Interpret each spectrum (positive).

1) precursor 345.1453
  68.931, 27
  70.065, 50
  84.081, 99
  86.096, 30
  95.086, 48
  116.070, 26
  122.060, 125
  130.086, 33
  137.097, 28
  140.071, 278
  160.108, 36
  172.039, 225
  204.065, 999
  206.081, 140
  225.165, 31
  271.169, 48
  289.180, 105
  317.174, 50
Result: Fragments with one fitting formula: 140.071 C7H10NO2+, 122.060 C7H8NO+, 84.081 C5H10N+. Tentative formulas, best first: C18H21N2O5+ 0.14. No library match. RT = 2.6 min

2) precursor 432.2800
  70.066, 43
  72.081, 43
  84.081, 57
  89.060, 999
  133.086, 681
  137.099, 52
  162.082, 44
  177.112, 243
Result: [M+NH4]+ of C18H38O10, probably Nonaethylene glycol, OCCOCCOCCOCCOCCOCCOCCOCCOCCO. Class: Organooxygen compounds. (p = 0.86). RT = 2.7 min.
Chance of each structure for C18H38O10 [M+NH4]+: Nonaethylene glycol, OCCOCCOCCOCCOCCOCCOCCOCCOCCO (0.86); something else (0.14)
Assigned peaks: 177.112 = C8H17O4+ (piece *CCOCCOCCOCCO); 133.086 = C6H13O3+ (piece *CCOCCOCCO); 89.060 = C4H9O2+ (piece *CCOCCO)

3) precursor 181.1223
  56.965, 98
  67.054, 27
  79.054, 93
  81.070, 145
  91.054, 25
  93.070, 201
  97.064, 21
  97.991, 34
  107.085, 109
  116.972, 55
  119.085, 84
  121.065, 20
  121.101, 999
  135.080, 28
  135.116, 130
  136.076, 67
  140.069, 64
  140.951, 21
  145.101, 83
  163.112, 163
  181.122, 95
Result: C11H17O2+; most likely C11H16O2 as [M+H]+. No structure assigned. (p = 0.88). RT = 2.7 min.
Assigned peaks: 181.122 = C11H17O2+ (precursor); 163.112 = C11H15O+ (H2O lost); 145.101 = C11H13+ (2 H2O lost); 135.116 = C10H15+ (CH2O2 lost); 121.101 = C9H13+ (C2H4O2 lost); 119.085 = C9H11+ (C2H6O2 lost); 107.085 = C8H11+ (C3H6O2 lost); 93.070 = C7H9+ (C4H8O2 lost); 81.070 = C6H9+; 79.054 = C6H7+

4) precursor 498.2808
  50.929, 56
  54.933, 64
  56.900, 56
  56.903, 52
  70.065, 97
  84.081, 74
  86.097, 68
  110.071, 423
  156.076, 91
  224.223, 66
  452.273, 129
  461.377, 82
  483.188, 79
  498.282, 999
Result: Best ion formula, uncertain: C24H40N3O8+. Class: Carboxylic acids and derivatives. This scan alone may not settle the call. (p = 0.74). RT = 2.7 min.
Assigned peaks: 498.282 = C24H40N3O8+ (precursor); 452.273 = C23H38N3O6+ (CH2O2 lost); 156.076 = C6H10N3O2+; 110.071 = C5H8N3+; 86.097 = C5H12N+; 84.081 = C5H10N+; 70.065 = C4H8N+

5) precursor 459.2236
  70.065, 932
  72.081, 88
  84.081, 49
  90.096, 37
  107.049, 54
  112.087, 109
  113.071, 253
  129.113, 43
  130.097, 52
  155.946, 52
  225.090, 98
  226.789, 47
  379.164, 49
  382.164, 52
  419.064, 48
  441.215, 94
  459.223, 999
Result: Neutral losses: H2O to 441.215. Tentative formulas, best first: C23H31N4O6+ 0.60. If right, neutral C23H30N4O6, [M+H]+. Under C23H31N4O6+: peaks explained: 441.215 C23H29N4O5+, 382.164 C22H24NO5+, 379.164 C22H23N2O4+, 225.090 C15H13O2+, 130.097 C5H12N3O+, 129.113 C5H13N4+, 113.071 C5H9N2O+, 112.087 C5H10N3+, 107.049 C7H7O+, 84.081 C5H10N+, 72.081 C4H10N+, 70.065 C4H8N+. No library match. RT = 2.7 min

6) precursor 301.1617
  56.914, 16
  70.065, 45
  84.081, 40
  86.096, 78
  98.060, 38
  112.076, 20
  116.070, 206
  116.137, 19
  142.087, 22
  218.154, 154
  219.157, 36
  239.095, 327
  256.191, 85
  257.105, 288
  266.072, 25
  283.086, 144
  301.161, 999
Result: Fragments with one fitting formula: 116.070 C5H10NO2+, 112.076 C6H10NO+, 98.060 C5H8NO+, 86.096 C5H12N+, 84.081 C5H10N+, 70.065 C4H8N+. Commonly read as 86.096 (leucine or isoleucine immonium), though other structures fit. No formula scored well. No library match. RT = 2.7 min

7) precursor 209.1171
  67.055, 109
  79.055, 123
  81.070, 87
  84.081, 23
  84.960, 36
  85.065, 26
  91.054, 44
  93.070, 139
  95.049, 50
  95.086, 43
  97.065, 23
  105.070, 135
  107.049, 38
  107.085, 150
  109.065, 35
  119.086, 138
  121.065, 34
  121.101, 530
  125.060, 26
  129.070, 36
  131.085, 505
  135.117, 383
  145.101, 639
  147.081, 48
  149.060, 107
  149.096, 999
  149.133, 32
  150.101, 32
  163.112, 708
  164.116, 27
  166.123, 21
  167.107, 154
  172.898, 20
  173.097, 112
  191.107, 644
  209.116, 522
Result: [M+H-H2O]+ of C12H18O4; a weak lead is 12-hydroxyjasmonic acid, O=C(O)CC1CCC(=O)C1CC=CCCO or something close to it. (p = 0.63). RT = 2.7 min.
Chance of each structure for C12H18O4 [M+H-H2O]+: 12-hydroxyjasmonic acid, O=C(O)CC1CCC(=O)C1CC=CCCO (0.22); 4'-hydroxyjasmonic acid, CC(O)C=CCC1C(=O)CCC1CC(=O)O (0.06); something else (0.72)
Assigned peaks: 209.116 = C12H17O3+ (precursor); 191.107 = C12H15O2+ (H2O lost); 173.097 = C12H13O+ (2 H2O lost); 167.107 = C10H15O2+ (C2H2O lost); 163.112 = C11H15O+ (CH2O2 lost); 149.096 = C10H13O+ (C2H4O2 lost); 149.060 = C9H9O2+ (C3H8O lost); 147.081 = C10H11O+ (C2H6O2 lost); 145.101 = C11H13+ (CH2O2 + H2O lost); 135.117 = C10H15+ (C2H2O3 lost); 131.085 = C10H11+ (C2H6O3 lost); 121.101 = C9H13+ (C3H4O3 lost); 119.086 = C9H11+ (C3H6O3 lost); 107.085 = C8H11+; 105.070 = C8H9+; 95.086 = C7H11+; 95.049 = C6H7O+; 93.070 = C7H9+; 91.054 = C7H7+; 81.070 = C6H9+; 79.055 = C6H7+; 67.055 = C5H7+

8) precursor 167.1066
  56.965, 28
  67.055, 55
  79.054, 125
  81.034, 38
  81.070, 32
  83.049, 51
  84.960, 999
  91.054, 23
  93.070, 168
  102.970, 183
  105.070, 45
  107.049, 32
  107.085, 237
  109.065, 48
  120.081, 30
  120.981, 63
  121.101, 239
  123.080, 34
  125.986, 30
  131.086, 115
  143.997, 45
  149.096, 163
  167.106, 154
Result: C10H15O2+; most likely C10H14O2 as [M+H]+. No structure assigned. RT = 2.7 min

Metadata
Source: Mus musculus
Acquired on: Q Exactive
Study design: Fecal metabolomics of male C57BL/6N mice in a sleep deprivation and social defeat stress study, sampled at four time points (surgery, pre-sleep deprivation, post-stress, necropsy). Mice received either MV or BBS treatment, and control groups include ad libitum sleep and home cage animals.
Time: necropsy
Extract: methanol-water (1:1)
Material: stool
Method: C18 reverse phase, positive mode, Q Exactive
Treatment: BBS (control)
Latitude and longitude as deposited: 42.06 N, 87.67 W
Strain: C57BL/6N
Sleep: sleep deprivation
Title: ONR Primary - Stool
Accession: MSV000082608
